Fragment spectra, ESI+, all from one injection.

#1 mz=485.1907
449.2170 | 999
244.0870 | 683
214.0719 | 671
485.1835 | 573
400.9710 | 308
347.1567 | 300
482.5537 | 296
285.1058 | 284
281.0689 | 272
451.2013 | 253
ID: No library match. No confident formula. Losses from the precursor: H2S to 451.2013, HCl to 449.2170. tR 61 s.

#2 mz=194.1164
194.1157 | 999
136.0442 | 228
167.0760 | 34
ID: Tentative composition C11H16NO2+. A better scan would help confirm this. tR 155 s.

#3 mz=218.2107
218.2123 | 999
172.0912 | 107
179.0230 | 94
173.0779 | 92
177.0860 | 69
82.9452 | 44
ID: Tentative composition C12H28NO2+. tR 195 s.

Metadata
Mass spectrometer: maXis
Preparation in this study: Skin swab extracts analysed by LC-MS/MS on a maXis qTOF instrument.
Run type: standard
Material: Aveeno body product (lotion)
Title: skin swabs
